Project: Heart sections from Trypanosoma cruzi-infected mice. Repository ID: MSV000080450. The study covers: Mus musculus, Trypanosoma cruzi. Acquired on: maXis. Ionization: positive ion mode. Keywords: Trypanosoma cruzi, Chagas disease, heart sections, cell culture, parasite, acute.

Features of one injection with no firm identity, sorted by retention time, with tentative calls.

{"spectrum": "F1", "retentionTimeS": 564, "precursorMz": 752.5881, "mzs": [227.202,228.205,199.171,171.136,85.101,255.232,95.087,283.267], "intensities": [100,17,6,6,5,5,4,4], "assignment": ["C14H27O2+","","C12H23O2+","","C6H13+","C16H31O2+","C7H11+",""]}
Interpretation: [M+NH4]+ of C40H78O11; probably CCCCCCCCCCCC(=O)OCCOCCOCCOCCOCCOCCOCCOCCOC(=O)CCCCCCCCCCC or a near isomer. This scan alone may not settle the call.
Structure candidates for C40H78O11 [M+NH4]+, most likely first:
CCCCCCCCCCCC(=O)OCCOCCOCCOCCOCCOCCOCCOCCOC(=O)CCCCCCCCCCC (0.74)
not listed (0.26)

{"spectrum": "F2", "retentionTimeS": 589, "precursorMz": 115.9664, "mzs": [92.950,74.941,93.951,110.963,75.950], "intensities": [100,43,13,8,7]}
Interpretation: Reads as inorganic or metal-containing ion.

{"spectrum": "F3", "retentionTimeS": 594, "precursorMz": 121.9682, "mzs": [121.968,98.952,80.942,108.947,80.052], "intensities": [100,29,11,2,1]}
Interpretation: Reads as inorganic or metal-containing ion.

{"spectrum": "F4", "retentionTimeS": 600, "precursorMz": 537.5366, "mzs": [282.281,283.284,281.297,299.307], "intensities": [100,18,11,6], "assignment": ["C18H36NO+","","C18H37N2+","C18H39N2O+"]}
Interpretation: Tentatively N-[2-(hexadecanoylamino)ethyl]hexadecanamide, CCCCCCCCCCCCCCCC(=O)NCCNC(=O)CCCCCCCCCCCCCCC or a related isomer (C34H68N2O2, [M+H]+).
Structure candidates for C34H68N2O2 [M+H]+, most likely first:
N-[2-(hexadecanoylamino)ethyl]hexadecanamide, CCCCCCCCCCCCCCCC(=O)NCCNC(=O)CCCCCCCCCCCCCCC (0.68)
not listed (0.32)

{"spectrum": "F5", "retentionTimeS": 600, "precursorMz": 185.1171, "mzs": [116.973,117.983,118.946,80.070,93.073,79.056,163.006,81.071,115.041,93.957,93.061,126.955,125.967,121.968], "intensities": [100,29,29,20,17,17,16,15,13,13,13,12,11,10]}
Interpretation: Ion formula probably C10H17O3+. This spectrum alone may not be enough to confirm it. Much of the strong signal is not assigned to this ion.

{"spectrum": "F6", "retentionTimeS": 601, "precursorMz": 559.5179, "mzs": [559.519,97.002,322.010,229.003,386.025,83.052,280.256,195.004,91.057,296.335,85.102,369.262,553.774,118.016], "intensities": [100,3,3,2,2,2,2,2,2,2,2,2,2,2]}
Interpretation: The ion is C34H68N2NaO2+. This ion alone may not settle the call.

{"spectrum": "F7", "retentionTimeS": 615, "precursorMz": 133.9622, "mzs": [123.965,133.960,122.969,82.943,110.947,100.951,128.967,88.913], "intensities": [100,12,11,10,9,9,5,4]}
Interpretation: Reads as inorganic or metal-containing ion.

{"spectrum": "F8", "retentionTimeS": 624, "precursorMz": 565.5680, "mzs": [310.311,282.280,311.316,283.284,309.326,281.299,327.338,299.306], "intensities": [100,99,21,17,11,11,7,5], "assignment": ["C20H40NO+","C18H36NO+","","","C20H41N2+","","C20H43N2O+","C18H39N2O+"]}
Interpretation: [M+H]+ of C36H72N2O2; probably N-[2-(hexadecanoylamino)ethyl]octadecanamide, CCCCCCCCCCCCCCCCCC(=O)NCCNC(=O)CCCCCCCCCCCCCCC or a near isomer. Likely class: Fatty Acyls.
Structure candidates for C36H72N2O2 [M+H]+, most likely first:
N-[2-(hexadecanoylamino)ethyl]octadecanamide, CCCCCCCCCCCCCCCCCC(=O)NCCNC(=O)CCCCCCCCCCCCCCC (0.73)
not listed (0.27)
